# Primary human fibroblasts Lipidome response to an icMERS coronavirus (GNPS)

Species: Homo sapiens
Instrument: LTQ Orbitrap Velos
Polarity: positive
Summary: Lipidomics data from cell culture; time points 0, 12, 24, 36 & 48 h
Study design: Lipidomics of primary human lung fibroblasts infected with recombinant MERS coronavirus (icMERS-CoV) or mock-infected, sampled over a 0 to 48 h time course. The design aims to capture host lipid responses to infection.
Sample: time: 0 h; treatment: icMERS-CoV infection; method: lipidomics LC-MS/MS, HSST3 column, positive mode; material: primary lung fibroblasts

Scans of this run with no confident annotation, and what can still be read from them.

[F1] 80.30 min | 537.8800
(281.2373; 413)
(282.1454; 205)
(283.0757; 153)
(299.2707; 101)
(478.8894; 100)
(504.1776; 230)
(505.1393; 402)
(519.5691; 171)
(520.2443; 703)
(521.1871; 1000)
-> Likely inorganic or metal-containing ion. This scan alone may not settle the call. (p = 0.78)

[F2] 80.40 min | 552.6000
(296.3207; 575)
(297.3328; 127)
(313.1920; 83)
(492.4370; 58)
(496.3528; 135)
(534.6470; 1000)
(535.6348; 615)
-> Likely inorganic or metal-containing ion. (p = 0.80)

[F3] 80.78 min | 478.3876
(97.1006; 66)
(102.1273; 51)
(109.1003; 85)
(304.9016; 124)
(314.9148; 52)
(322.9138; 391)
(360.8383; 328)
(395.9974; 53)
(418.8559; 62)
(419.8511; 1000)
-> Small ions: 109.1003 C8H13+, 102.1273 C6H16N+, 97.1006 C7H13+.

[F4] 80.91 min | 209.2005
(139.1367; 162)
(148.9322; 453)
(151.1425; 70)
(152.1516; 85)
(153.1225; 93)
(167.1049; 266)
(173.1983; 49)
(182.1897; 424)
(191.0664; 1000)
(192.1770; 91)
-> Ion formula C13H25N2+; adduct and structure open. This scan alone may not settle the call. Some main peaks are unassigned, so the spectrum may be mixed.

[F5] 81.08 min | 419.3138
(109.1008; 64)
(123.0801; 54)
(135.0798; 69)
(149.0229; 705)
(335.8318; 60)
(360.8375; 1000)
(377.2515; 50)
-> C26H43O4+; most likely C26H42O4 as [M+H]+. No structure assigned.

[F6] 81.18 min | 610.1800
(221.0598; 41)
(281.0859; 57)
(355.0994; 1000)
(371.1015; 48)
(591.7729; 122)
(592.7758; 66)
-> Likely siloxane background ion. This scan alone may not settle the call. (p = 0.93)

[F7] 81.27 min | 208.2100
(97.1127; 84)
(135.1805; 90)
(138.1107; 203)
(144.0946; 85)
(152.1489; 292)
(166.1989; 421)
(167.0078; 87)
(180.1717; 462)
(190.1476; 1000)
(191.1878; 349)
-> Neutral losses: C2H2O to 166.1989, C4H8 to 152.1489.

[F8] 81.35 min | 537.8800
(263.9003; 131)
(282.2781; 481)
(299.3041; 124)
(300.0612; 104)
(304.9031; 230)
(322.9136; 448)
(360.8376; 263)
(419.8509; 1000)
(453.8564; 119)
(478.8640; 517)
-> Likely inorganic or metal-containing ion. (p = 0.80)

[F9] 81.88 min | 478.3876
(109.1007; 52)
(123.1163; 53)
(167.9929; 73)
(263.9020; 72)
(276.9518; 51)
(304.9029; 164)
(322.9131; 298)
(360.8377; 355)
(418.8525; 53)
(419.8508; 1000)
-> Best ion formula, uncertain: C29H52NO4+. This scan alone may not settle the call. Some main peaks are unassigned, so the spectrum may be mixed.

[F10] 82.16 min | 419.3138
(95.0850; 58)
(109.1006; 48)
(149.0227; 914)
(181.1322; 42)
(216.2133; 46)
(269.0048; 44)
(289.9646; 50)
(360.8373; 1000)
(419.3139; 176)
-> C26H43O4+; most likely C26H42O4 as [M+H]+. No structure assigned.

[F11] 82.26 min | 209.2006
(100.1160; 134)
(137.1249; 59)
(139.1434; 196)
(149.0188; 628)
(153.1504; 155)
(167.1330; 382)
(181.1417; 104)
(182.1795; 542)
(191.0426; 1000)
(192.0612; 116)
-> Ion formula C13H25N2+; adduct and structure open. This scan alone may not settle the call. Some main peaks are unassigned, so the spectrum may be mixed.

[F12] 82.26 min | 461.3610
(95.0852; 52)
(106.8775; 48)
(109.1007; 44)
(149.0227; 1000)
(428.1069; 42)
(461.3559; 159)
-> Best ion formula, uncertain: C29H49O4+. (p = 0.74).
Candidates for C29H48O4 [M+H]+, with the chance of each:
  0.13 1-O-decyl 2-O-undecyl benzene-1,2-dicarboxylate, CCCCCCCCCCCOC(=O)c1ccccc1C(=O)OCCCCCCCCCC
  0.06 1-O-decyl 2-O-(9-methyldecyl) benzene-1,2-dicarboxylate, CCCCCCCCCCOC(=O)c1ccccc1C(=O)OCCCCCCCCC(C)C
  0.04 2-O-(8-methylnonyl) 1-O-undecyl benzene-1,2-dicarboxylate, CCCCCCCCCCCOC(=O)c1ccccc1C(=O)OCCCCCCCC(C)C
  0.04 CCCCCCCCCCCCCCOC(=O)c1ccccc1C(=O)OC(C)CCC(C)C
  0.04 1-O-hexadecyl 2-O-(3-methylbutyl) benzene-1,2-dicarboxylate, CCCCCCCCCCCCCCCCOC(=O)c1ccccc1C(=O)OCCC(C)C
  0.69 other
Fragment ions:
  m/z 95.0852 C7H11+
  m/z 109.1007 C8H13+
  m/z 149.0227 C8H5O3+
  m/z 461.3559 C29H49O4+ precursor

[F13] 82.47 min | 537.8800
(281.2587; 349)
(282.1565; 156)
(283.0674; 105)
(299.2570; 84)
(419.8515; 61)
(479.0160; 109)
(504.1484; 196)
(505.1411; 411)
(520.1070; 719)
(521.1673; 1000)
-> Likely inorganic or metal-containing ion. This scan alone may not settle the call. (p = 0.78)

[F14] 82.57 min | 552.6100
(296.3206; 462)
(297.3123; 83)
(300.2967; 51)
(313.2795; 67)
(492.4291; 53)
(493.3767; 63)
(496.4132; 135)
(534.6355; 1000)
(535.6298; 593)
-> Likely inorganic or metal-containing ion. (p = 0.80)

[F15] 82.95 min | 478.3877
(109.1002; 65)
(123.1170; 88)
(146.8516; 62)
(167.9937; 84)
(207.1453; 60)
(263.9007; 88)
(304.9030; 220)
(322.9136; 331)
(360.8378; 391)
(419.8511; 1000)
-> Best ion formula, uncertain: C29H52NO4+. This scan alone may not settle the call. Some main peaks are unassigned, so the spectrum may be mixed.

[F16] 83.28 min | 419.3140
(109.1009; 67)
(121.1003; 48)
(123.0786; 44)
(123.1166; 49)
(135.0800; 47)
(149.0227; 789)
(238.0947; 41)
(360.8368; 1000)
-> C26H43O4+; most likely C26H42O4 as [M+H]+. No structure assigned.

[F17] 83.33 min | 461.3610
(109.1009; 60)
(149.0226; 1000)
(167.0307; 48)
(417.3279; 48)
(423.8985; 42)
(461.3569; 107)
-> C29H49O4+; most likely C29H48O4 as [M+H]+. No structure assigned. This scan alone may not settle the call. (p = 0.91).
Candidates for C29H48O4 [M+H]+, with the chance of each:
  0.21 1-O-decyl 2-O-undecyl benzene-1,2-dicarboxylate, CCCCCCCCCCCOC(=O)c1ccccc1C(=O)OCCCCCCCCCC
  0.10 2-henicosoxycarbonylbenzoic acid, CCCCCCCCCCCCCCCCCCCCCOC(=O)c1ccccc1C(=O)O
  0.69 other
Fragment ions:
  m/z 109.1009 C8H13+
  m/z 149.0226 C8H5O3+
  m/z 461.3569 C29H49O4+ precursor

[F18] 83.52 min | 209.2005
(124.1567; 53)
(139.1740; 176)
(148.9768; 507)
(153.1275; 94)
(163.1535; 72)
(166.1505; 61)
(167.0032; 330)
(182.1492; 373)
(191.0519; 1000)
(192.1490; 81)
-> Ion formula C13H25N2+; adduct and structure open. This scan alone may not settle the call. Some main peaks are unassigned, so the spectrum may be mixed.

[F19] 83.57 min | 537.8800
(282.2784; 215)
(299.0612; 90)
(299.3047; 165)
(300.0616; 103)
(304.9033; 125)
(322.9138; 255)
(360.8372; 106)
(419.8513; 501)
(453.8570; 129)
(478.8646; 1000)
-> Likely inorganic or metal-containing ion. (p = 0.80)

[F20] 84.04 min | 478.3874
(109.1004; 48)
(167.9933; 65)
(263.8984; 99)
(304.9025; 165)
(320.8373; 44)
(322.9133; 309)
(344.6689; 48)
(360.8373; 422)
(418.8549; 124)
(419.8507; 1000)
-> Best ion formula, uncertain: C29H52NO4+. This scan alone may not settle the call. Some main peaks are unassigned, so the spectrum may be mixed.

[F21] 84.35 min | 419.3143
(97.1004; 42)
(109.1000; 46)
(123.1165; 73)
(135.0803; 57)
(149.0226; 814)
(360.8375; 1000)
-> C26H43O4+; most likely C26H42O4 as [M+H]+. No structure assigned.

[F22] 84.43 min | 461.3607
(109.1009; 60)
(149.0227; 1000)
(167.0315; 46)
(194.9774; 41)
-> [M+H]+ of C29H48O4; a weak lead is 1-O-decyl 2-O-(9-methyldecyl) benzene-1,2-dicarboxylate, CCCCCCCCCCOC(=O)c1ccccc1C(=O)OCCCCCCCCC(C)C or something close to it. (p = 0.52).
Candidates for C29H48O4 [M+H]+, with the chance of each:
  0.25 1-O-decyl 2-O-undecyl benzene-1,2-dicarboxylate, CCCCCCCCCCCOC(=O)c1ccccc1C(=O)OCCCCCCCCCC
  0.04 CCCCCCCCCCCCCCOC(=O)c1ccccc1C(=O)OC(C(C)C)C(C)C
  0.03 2-O-heptan-2-yl 1-O-tetradecyl benzene-1,2-dicarboxylate, CCCCCCCCCCCCCCOC(=O)c1ccccc1C(=O)OC(C)CCCCC
  0.03 1-O-decyl 2-O-(9-methyldecyl) benzene-1,2-dicarboxylate, CCCCCCCCCCOC(=O)c1ccccc1C(=O)OCCCCCCCCC(C)C
  0.65 other
Fragment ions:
  m/z 109.1009 C8H13+
  m/z 149.0227 C8H5O3+

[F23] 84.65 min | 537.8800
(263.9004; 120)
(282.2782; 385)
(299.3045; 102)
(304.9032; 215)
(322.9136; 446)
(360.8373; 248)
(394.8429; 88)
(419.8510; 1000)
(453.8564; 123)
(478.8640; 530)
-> Likely inorganic or metal-containing ion. (p = 0.80)

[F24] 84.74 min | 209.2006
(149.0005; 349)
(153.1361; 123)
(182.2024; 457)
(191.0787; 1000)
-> Ion formula C13H25N2+; adduct and structure open. This scan alone may not settle the call. Some main peaks are unassigned, so the spectrum may be mixed.

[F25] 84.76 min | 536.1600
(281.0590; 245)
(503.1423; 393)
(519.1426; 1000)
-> Likely siloxane background ion. This scan alone may not settle the call. (p = 0.93)

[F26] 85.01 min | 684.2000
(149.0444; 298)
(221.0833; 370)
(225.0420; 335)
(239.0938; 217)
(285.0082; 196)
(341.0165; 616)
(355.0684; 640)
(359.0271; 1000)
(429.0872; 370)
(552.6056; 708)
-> Likely siloxane background ion. (p = 0.95)

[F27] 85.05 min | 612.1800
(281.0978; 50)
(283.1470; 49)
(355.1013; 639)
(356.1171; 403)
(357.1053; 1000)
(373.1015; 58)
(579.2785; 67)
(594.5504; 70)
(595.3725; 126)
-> Likely siloxane background ion. This scan alone may not settle the call. (p = 0.90)

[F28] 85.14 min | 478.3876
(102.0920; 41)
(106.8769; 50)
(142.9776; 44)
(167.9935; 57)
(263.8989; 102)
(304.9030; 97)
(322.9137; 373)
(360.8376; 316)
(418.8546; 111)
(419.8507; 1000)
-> Best ion formula, uncertain: C29H52NO4+. This scan alone may not settle the call. Some main peaks are unassigned, so the spectrum may be mixed.

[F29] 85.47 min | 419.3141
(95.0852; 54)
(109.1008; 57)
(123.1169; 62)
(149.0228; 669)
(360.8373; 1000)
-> C26H43O4+; most likely C26H42O4 as [M+H]+. No structure assigned.

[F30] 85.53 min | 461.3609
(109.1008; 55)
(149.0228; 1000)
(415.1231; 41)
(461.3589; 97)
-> C29H49O4+; most likely C29H48O4 as [M+H]+. No structure assigned. This scan alone may not settle the call. (p = 0.84).
Candidates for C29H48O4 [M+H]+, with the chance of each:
  0.13 1-O-decyl 2-O-undecyl benzene-1,2-dicarboxylate, CCCCCCCCCCCOC(=O)c1ccccc1C(=O)OCCCCCCCCCC
  0.08 2-henicosoxycarbonylbenzoic acid, CCCCCCCCCCCCCCCCCCCCCOC(=O)c1ccccc1C(=O)O
  0.79 other
Fragment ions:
  m/z 109.1008 C8H13+
  m/z 149.0228 C8H5O3+
  m/z 461.3589 C29H49O4+ precursor
